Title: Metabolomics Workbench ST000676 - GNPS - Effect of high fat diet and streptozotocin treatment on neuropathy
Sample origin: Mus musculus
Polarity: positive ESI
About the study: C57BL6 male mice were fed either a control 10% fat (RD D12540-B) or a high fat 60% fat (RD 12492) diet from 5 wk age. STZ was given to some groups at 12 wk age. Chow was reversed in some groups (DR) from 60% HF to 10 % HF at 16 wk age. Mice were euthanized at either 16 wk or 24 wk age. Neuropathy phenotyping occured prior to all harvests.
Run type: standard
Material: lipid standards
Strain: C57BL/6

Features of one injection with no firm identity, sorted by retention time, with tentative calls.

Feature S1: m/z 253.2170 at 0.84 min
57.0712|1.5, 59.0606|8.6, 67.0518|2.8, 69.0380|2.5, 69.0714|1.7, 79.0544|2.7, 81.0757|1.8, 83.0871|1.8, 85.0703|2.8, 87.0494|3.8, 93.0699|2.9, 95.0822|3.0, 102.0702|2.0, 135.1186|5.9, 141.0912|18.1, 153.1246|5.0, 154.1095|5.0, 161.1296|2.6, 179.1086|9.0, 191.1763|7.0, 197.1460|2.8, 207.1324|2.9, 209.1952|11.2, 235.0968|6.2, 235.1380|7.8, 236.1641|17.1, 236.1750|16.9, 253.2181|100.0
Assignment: Ion formula probably C16H29O2+.

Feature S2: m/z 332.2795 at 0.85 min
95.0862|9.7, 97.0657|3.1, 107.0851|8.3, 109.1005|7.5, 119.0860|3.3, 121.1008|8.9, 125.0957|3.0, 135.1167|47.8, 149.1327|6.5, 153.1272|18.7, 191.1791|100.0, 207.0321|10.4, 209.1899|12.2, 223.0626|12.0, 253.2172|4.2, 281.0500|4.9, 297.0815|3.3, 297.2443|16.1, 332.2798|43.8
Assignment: Ion C18H38NO4+, likely [M+NH4]+ of C18H34O4; structure open.

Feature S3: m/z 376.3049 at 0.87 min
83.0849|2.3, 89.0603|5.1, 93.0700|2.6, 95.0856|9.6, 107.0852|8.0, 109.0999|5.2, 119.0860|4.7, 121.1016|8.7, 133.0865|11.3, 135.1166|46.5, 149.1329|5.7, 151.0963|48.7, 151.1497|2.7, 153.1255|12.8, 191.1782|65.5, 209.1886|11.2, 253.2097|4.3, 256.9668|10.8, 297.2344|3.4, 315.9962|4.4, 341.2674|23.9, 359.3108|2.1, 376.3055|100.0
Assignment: Ion formula probably C20H42NO5+.
Peak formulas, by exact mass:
  376.3055: C20H42NO5+ (precursor)
  341.2674: C20H37O4+
  191.1782: C14H23+
  153.1255: C10H17O+
  151.1497: C11H19+
  151.0963: C6H15O4+
  149.1329: C11H17+
  135.1166: C10H15+
  121.1016: C9H13+
  119.0860: C9H11+
  109.0999: C8H13+
  107.0852: C8H11+
  95.0856: C7H11+

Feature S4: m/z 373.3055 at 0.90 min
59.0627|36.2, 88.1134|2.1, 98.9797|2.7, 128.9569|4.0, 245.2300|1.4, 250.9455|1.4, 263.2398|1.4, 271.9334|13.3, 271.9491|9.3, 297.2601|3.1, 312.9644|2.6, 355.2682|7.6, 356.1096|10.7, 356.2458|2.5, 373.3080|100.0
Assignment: Ion formula probably C20H41N2O4+. This ion alone may not settle the call.

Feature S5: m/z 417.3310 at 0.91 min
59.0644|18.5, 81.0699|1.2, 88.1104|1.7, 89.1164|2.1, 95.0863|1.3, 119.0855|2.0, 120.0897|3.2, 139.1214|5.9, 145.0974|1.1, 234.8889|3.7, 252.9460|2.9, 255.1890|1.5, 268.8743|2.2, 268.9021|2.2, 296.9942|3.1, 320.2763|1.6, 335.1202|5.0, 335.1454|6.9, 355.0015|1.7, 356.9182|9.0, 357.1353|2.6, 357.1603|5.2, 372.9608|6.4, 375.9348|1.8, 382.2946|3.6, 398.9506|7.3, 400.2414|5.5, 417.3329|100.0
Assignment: Ion formula probably C22H45N2O5+. This ion alone may not settle the call.

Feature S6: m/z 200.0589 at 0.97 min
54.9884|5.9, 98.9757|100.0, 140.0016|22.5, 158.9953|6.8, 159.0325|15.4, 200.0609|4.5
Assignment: Likely calcium adduct ion: CaC7H14NO3+.

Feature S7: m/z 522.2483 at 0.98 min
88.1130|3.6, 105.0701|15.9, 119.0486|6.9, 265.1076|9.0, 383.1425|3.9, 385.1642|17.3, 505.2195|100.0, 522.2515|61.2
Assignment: Formula candidates: C25H36N3O9+ (94% of fragment height). Losses from the precursor: NH3 to 505.2195. Small ions: 105.0701 C8H9+.

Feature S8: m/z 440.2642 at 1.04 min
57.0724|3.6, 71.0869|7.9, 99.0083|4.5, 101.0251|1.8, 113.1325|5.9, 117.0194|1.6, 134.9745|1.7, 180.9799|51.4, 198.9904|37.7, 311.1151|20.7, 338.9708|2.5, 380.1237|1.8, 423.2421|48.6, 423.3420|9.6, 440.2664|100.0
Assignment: [M+NH4]+ of C20H38O7S, probably Docusate, CCCCC(CC)COC(=O)CC(C(=O)OCC(CC)CCCC)S(=O)(=O)O. Class: Fatty Acyls.
Candidates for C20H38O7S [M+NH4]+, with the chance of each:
  0.77 Docusate, CCCCC(CC)COC(=O)CC(C(=O)OCC(CC)CCCC)S(=O)(=O)O
  0.04 1,4-dioctoxy-1,4-dioxobutane-2-sulfonic acid, CCCCCCCCOC(=O)CC(C(=O)OCCCCCCCC)S(=O)(=O)O
  0.19 other
Peak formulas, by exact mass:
  440.2664: C20H42NO7S+ (precursor)
  423.2421: C20H39O7S+
  311.1151: C12H23O7S+
  198.9904: C4H7O7S+
  180.9799: C4H5O6S+
  113.1325: C8H17+ from *CC(CC)CCCC
  99.0083: C4H3O3+
  71.0869: C5H11+

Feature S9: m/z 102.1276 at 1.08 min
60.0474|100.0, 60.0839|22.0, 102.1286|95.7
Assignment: Ion formula probably C6H16N+.

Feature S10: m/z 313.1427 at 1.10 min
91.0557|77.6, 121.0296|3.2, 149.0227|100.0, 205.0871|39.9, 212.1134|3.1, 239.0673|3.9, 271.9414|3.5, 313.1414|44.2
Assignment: Likely Benzyl butyl phthalate, CCCCOC(=O)c1ccccc1C(=O)OCc1ccccc1 or a close isomer (C19H20O4, [M+H]+). Class: Benzene and substituted derivatives.
Candidates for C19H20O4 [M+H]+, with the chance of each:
  0.72 Benzyl butyl phthalate, CCCCOC(=O)c1ccccc1C(=O)OCc1ccccc1
  0.28 other
Peak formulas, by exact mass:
  313.1414: C19H21O4+ (precursor)
  205.0871: C12H13O3+
  149.0227: C8H5O3+
  91.0557: C7H7+

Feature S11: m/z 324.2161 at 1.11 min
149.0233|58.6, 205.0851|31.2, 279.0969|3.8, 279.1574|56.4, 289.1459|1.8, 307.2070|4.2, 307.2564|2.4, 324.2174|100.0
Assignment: Composition C18H30NO4+; not identified further. A better scan would help confirm this.
Peak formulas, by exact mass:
  324.2174: C18H30NO4+ (precursor)
  279.1574: C16H23O4+
  149.0233: C8H5O3+

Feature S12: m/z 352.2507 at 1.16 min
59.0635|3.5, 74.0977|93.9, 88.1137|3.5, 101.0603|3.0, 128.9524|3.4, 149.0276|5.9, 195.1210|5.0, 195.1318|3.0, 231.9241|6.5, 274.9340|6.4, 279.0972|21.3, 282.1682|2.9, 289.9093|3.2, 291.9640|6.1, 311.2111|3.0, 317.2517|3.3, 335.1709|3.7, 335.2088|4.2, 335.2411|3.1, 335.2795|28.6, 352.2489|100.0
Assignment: Composition C20H34NO4+; not identified further. A better scan would help confirm this.
Peak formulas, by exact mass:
  352.2489: C20H34NO4+ (precursor)
  74.0977: C4H12N+

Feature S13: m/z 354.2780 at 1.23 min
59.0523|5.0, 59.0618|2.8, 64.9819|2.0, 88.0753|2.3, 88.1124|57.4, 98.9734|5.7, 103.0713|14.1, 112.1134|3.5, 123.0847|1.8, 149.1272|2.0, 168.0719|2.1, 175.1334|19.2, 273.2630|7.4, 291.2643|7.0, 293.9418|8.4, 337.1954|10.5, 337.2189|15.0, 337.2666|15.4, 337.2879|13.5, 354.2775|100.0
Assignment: Small ions: 112.1134 C7H14N+, 88.1124 C5H14N+.

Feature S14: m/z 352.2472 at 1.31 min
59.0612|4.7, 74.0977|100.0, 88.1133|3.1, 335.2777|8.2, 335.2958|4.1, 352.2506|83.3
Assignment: Composition C20H34NO4+; not identified further. A better scan would help confirm this.
Peak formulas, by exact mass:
  352.2506: C20H34NO4+ (precursor)
  74.0977: C4H12N+

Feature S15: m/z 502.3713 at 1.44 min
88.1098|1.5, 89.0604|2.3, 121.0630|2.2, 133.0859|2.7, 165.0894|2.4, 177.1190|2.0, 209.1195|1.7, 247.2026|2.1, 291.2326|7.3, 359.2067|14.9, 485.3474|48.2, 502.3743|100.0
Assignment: Ion C27H52NO7+, likely [M+NH4]+ of C27H48O7; structure open. A better scan would help confirm this.
Candidates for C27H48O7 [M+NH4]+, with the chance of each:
  0.08 CCCCCCCCCc1ccc(OCCOCCOCCOCCOCCOCCO)cc1
  0.07 CCCCCCC(C)(C)c1ccc(OCCOCCOCCOCCOCCOCCO)cc1
  0.85 other
Peak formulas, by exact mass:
  502.3743: C27H52NO7+ (precursor)
  485.3474: C27H49O7+
  359.2067: C18H31O7+
  165.0894: C10H13O2+
  121.0630: C8H9O+

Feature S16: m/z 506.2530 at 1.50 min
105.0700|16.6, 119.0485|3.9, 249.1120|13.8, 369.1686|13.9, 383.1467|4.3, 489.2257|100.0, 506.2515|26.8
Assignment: Ion formula probably C30H36NO6+.
Peak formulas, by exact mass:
  506.2515: C30H36NO6+ (precursor)
  489.2257: C30H33O6+
  383.1467: C22H23O6+
  369.1686: C22H25O5+
  249.1120: C14H17O4+
  105.0700: C8H9+

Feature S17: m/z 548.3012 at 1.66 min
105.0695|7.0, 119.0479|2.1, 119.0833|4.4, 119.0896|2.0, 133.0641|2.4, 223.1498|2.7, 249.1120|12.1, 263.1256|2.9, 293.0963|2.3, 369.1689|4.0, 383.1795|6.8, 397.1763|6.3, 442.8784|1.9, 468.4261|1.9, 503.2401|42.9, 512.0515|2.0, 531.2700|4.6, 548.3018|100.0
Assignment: Formula candidates: C26H47NO9P+ (79% of fragment height). Losses from the precursor: NH3 to 531.2700, C2H7N to 503.2401.

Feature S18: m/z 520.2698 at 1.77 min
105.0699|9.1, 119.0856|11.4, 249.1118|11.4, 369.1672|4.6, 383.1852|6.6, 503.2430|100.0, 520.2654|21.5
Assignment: Ion formula probably C31H38NO6+.
Peak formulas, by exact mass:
  520.2654: C31H38NO6+ (precursor)
  503.2430: C31H35O6+
  383.1852: C23H27O5+
  369.1672: C22H25O5+
  249.1118: C14H17O4+
  119.0856: C9H11+
  105.0699: C8H9+

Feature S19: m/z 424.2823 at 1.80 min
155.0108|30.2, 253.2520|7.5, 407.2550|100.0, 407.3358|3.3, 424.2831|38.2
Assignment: Formula candidates: C20H43NO6P+ (89% of fragment height). If C20H43NO6P+: fragment formulas: 407.2550 C20H40O6P+, 253.2520 C17H33O+, 155.0108 C3H8O5P+. Losses from the precursor: NH3 to 407.2550.
